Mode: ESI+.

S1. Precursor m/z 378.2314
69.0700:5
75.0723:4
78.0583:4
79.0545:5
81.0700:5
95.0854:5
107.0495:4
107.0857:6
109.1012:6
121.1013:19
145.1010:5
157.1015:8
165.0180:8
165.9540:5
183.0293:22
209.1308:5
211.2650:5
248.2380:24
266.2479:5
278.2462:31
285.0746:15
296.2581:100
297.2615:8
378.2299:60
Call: By mass alone: 157.1015 C12H13+, 121.1013 C9H13+, 109.1012 C8H13+, 107.0857 C8H11+. Formula: undetermined. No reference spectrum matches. Observed at 4.9 min.

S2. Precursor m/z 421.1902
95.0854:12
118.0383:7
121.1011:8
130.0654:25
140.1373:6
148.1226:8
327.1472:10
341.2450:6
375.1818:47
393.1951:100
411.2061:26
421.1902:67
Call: Precursor loses CO to 393.1951. By mass alone: 130.0654 C9H8N+, 121.1011 C9H13+, 95.0854 C7H11+. Often a marker: 130.0654 (indole methylene); isomers are possible. Formula: undetermined. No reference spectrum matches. Observed at 4.9 min.

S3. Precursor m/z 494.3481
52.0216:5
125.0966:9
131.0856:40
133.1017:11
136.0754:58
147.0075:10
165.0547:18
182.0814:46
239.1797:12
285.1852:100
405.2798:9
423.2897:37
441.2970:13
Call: Ion formula probably C28H48NO6+. Another ion of the same compound would help confirm this. Observed at 4.9 min.
Peak assignments: 125.0966 = C8H13O+ | 131.0856 = C10H11+ | 133.1017 = C10H13+ | 136.0754 = C8H10NO+ | 165.0547 = C9H9O3+ | 182.0814 = C9H12NO3+ | 239.1797 = C18H23+ | 405.2798 = C28H37O2+ | 423.2897 = C28H39O3+

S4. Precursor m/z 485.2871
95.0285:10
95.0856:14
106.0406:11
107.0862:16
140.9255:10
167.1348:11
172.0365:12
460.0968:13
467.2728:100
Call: Composition C27H42NaO6+; not identified further. This scan alone may not settle the call. Observed at 4.9 min.

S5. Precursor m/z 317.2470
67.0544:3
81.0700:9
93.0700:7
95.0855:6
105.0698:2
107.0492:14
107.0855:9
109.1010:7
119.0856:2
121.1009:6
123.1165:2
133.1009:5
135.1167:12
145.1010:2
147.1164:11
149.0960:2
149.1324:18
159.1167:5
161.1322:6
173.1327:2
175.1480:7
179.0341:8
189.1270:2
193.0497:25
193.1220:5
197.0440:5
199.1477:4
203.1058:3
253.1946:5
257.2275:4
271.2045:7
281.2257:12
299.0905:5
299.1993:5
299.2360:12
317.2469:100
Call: Composition C21H33O2+; not identified further. Observed at 5.0 min.
Candidates, with the chance of each: 5beta-pregnan-3,20-dione, CC(=O)C1CCC2C3CCC4CC(=O)CCC4(C)C3CCC12C as [M+H]+, p=14% | CC(=O)C1(O)CCC2C3CCC4CC(O)CCC4(C)C3CCC21C as [M+H-H2O]+, p=3% | CC12CCCCC1CCC1C2CCC2(C)C1CCC21CC(=O)O1 as [M+H]+, p=3% | something else, p=80%
Peak assignments: 67.0544 = C5H7+ | 81.0700 = C6H9+ | 93.0700 = C7H9+ | 95.0855 = C7H11+ | 105.0698 = C8H9+ | 107.0492 = C7H7O+ | 107.0855 = C8H11+ | 109.1010 = C8H13+ | 119.0856 = C9H11+ | 121.1009 = C9H13+ | 123.1165 = C9H15+ | 133.1009 = C10H13+ | 135.1167 = C10H15+ | 145.1010 = C11H13+ | 147.1164 = C11H15+ | 149.0960 = C10H13O+ | 149.1324 = C11H17+ | 159.1167 = C12H15+ | 161.1322 = C12H17+ | 173.1327 = C13H17+ | 175.1480 = C13H19+ | 189.1270 = C13H17O+ | 193.1220 = C12H17O2+ | 199.1477 = C15H19+ | 253.1946 = C19H25+ | 257.2275 = C19H29+ | 281.2257 = C21H29+ | 299.2360 = C21H31O+ | 317.2469 = C21H33O2+ precursor

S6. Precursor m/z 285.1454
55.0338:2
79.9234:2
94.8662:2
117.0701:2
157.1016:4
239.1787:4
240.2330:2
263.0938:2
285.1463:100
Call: Composition C16H22NaO3+; not identified further. Another ion of the same compound would help confirm this. Observed at 5.0 min.

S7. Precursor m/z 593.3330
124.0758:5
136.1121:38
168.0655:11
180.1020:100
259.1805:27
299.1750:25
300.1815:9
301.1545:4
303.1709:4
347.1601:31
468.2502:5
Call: Tentatively Urobilinogen, CCC1=C(C)C(Cc2[nH]c(Cc3[nH]c(CC4NC(=O)C(C)=C4CC)c(C)c3CCC(=O)O)c(CCC(=O)O)c2C)NC1=O (C33H44N4O6, [M+H]+). Likely class: Tetrapyrroles and derivatives. Observed at 5.0 min.
Candidates for C33H44N4O6 [M+H]+, with the chance of each: Urobilinogen, CCC1=C(C)C(Cc2[nH]c(Cc3[nH]c(CC4NC(=O)C(C)=C4CC)c(C)c3CCC(=O)O)c(CCC(=O)O)c2C)NC1=O, p=61% | CCC1=C(C)C(Cc2[nH]c(Cc3[nH]c(CC4NC(=O)C(CC)=C4C)c(C)c3CCC(=O)O)c(CCC(=O)O)c2C)NC1=O, p=8% | something else, p=31%
Peak assignments: 124.0758 = C7H10NO+ | 136.1121 = C9H14N+ | 168.0655 = C8H10NO3+ | 180.1020 = C10H14NO2+ | 259.1805 = C16H23N2O+ | 299.1750 = C18H23N2O2+ | 300.1815 = C15H26NO5+ | 303.1709 = C17H23N2O3+ | 347.1601 = C18H23N2O5+ | 468.2502 = C26H34N3O5+

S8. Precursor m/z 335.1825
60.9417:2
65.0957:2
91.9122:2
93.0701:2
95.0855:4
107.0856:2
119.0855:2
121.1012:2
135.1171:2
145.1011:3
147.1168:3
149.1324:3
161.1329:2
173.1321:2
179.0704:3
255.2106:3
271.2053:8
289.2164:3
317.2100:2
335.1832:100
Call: Ion formula probably C17H28NaO5+. Likely class: Prenol lipids. This scan alone may not settle the call. Observed at 5.0 min.
Peak assignments: 93.0701 = C7H9+ | 95.0855 = C7H11+ | 107.0856 = C8H11+ | 119.0855 = C9H11+ | 121.1012 = C9H13+ | 135.1171 = C10H15+ | 145.1011 = C11H13+ | 147.1168 = C11H15+ | 149.1324 = C11H17+ | 161.1329 = C12H17+ | 173.1321 = C13H17+ | 179.0704 = C10H11O3+ | 335.1832 = C17H28NaO5+ precursor

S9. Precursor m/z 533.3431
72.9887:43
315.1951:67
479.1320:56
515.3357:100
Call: Ion formula probably C29H50NaO7+. This scan alone may not settle the call. Observed at 5.0 min.
Peak assignments: 72.9887 = H2NaO3+ | 515.3357 = C29H48NaO6+

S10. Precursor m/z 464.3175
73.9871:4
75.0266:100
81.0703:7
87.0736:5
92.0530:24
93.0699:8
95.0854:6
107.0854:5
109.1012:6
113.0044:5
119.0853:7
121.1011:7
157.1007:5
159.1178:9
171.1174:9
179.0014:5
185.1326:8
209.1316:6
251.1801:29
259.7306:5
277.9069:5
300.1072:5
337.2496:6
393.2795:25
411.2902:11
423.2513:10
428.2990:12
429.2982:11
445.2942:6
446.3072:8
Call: Ion C27H46NO3S+, likely [M+H-H2O]+ of C27H47NO4S; structure open. This scan alone may not settle the call. Observed at 5.0 min.
Candidates for C27H47NO4S [M+H-H2O]+, with the chance of each: CSCCNC(=O)CCC(C)C1CCC2C3C(O)CC4CC(O)CCC4(C)C3CC(O)C12C, p=42% | CSCCNC(=O)CCC(C)C1CCC2C3C(O)C(O)C4CC(O)CCC4(C)C3CCC12C, p=7% | something else, p=51%
Peak assignments: 73.9871 = CNO3+ | 75.0266 = C3H7S+ | 81.0703 = C6H9+ | 92.0530 = C3H10NS+ | 93.0699 = C7H9+ | 95.0854 = C7H11+ | 107.0854 = C8H11+ | 109.1012 = C8H13+ | 119.0853 = C9H11+ | 121.1011 = C9H13+ | 157.1007 = C12H13+ | 159.1178 = C12H15+ | 171.1174 = C13H15+ | 185.1326 = C14H17+ | 251.1801 = C19H23+ | 428.2990 = C27H42NOS+ | 446.3072 = C27H44NO2S+

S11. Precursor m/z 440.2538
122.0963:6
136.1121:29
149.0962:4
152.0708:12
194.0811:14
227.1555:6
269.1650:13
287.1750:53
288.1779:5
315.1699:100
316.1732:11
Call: By mass alone: 152.0708 C8H10NO2+, 136.1121 C9H14N+, 122.0963 C8H12N+. Ranked ion formulas (unconfirmed): C21H40NNaO5P+ (score 0.09, explains 92%). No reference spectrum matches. Observed at 5.1 min.

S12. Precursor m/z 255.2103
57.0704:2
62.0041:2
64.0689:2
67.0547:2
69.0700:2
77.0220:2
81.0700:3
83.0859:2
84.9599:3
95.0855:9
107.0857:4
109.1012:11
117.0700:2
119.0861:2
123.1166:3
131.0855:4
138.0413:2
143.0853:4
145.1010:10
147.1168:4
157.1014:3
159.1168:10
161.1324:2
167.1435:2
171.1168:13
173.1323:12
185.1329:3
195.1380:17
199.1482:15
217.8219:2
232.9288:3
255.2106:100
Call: Composition C19H27+; not identified further. Observed at 5.1 min.
Peak assignments: 57.0704 = C4H9+ | 67.0547 = C5H7+ | 69.0700 = C5H9+ | 81.0700 = C6H9+ | 83.0859 = C6H11+ | 95.0855 = C7H11+ | 107.0857 = C8H11+ | 109.1012 = C8H13+ | 117.0700 = C9H9+ | 119.0861 = C9H11+ | 123.1166 = C9H15+ | 131.0855 = C10H11+ | 143.0853 = C11H11+ | 145.1010 = C11H13+ | 147.1168 = C11H15+ | 157.1014 = C12H13+ | 159.1168 = C12H15+ | 161.1324 = C12H17+ | 171.1168 = C13H15+ | 173.1323 = C13H17+ | 185.1329 = C14H17+ | 199.1482 = C15H19+ | 255.2106 = C19H27+ precursor

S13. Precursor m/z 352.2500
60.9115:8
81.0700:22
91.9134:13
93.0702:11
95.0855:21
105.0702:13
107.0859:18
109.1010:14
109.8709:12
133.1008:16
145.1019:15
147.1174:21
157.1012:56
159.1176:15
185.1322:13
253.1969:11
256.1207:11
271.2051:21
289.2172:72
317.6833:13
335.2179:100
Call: By mass alone: 159.1176 C12H15+, 147.1174 C11H15+, 145.1019 C11H13+, 133.1008 C10H13+, 109.1010 C8H13+, 107.0859 C8H11+, 105.0702 C8H9+, 95.0855 C7H11+, 93.0702 C7H9+, 81.0700 C6H9+. Formula: undetermined. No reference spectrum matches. Observed at 5.1 min.

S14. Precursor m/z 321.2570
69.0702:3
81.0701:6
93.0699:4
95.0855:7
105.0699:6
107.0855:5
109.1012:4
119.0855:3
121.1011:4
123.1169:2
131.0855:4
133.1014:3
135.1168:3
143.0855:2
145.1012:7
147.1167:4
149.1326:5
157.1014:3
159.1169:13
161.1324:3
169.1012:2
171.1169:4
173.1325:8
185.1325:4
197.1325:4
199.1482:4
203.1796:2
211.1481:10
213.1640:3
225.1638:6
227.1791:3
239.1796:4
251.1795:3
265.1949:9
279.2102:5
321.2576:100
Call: Ion formula probably C24H33+. This scan alone may not settle the call. Observed at 5.1 min.
Candidates for C24H36O2 [M+H-2H2O]+, with the chance of each: CC12CCC(O)CC1=CC(O)C1C2CCC2(C)C(C3=CCCC3)CCC12, p=26% | CC#CC(C)(O)C1CCC2C3CC=C4CC(O)CCC4(C)C3CCC21C, p=5% | CC12CCC(C3=CCCC3)CC1=CC(O)C1C2CCC2(C)C(O)CCC12, p=5% | C=CCC1(O)CC2C3CC=C4CC(O)CCC4(C)C3CCC2(C)C1=CC, p=3% | something else, p=61%
Peak assignments: 69.0702 = C5H9+ | 81.0701 = C6H9+ | 93.0699 = C7H9+ | 95.0855 = C7H11+ | 105.0699 = C8H9+ | 107.0855 = C8H11+ | 109.1012 = C8H13+ | 119.0855 = C9H11+ | 121.1011 = C9H13+ | 123.1169 = C9H15+ | 131.0855 = C10H11+ | 133.1014 = C10H13+ | 135.1168 = C10H15+ | 143.0855 = C11H11+ | 145.1012 = C11H13+ | 147.1167 = C11H15+ | 149.1326 = C11H17+ | 157.1014 = C12H13+ | 159.1169 = C12H15+ | 161.1324 = C12H17+ | 169.1012 = C13H13+ | 171.1169 = C13H15+ | 173.1325 = C13H17+ | 185.1325 = C14H17+ | 197.1325 = C15H17+ | 199.1482 = C15H19+ | 203.1796 = C15H23+ | 211.1481 = C16H19+ | 213.1640 = C16H21+ | 225.1638 = C17H21+ | 227.1791 = C17H23+ | 239.1796 = C18H23+ | 251.1795 = C19H23+ | 265.1949 = C20H25+ | 279.2102 = C21H27+ | 321.2576 = C24H33+ precursor

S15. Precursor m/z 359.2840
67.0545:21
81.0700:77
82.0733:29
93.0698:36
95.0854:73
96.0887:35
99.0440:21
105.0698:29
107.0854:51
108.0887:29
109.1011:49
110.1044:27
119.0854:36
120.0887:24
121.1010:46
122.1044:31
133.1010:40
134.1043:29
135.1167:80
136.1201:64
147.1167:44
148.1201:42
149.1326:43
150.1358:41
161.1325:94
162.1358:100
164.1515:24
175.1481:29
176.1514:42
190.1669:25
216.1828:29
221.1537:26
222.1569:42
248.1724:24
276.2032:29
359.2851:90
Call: By mass alone: 149.1326 C11H17+, 147.1167 C11H15+, 135.1167 C10H15+, 133.1010 C10H13+, 121.1010 C9H13+, 119.0854 C9H11+, 109.1011 C8H13+, 107.0854 C8H11+, 105.0698 C8H9+, 99.0440 C5H7O2+, 95.0854 C7H11+, 93.0698 C7H9+, 81.0700 C6H9+, 67.0545 C5H7+. Formula: undetermined. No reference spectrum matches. Observed at 5.1 min.

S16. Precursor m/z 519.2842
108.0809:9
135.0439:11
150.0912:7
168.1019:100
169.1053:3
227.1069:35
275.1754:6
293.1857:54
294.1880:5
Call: By mass alone: 108.0809 C7H10N+. Ranked ion formulas (unconfirmed): C31H39N2O5+ (score 0.23, explains 85%). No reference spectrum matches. Observed at 5.1 min.

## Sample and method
Source: Rattus norvegicus
Instrument: Q Exactive
Preparation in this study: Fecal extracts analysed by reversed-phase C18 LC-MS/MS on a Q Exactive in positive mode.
This injection: material: feces; treatment: control diet; setting: chronic disruption of rhythms
Data set: ONR Primary - Rat - fecal
Repository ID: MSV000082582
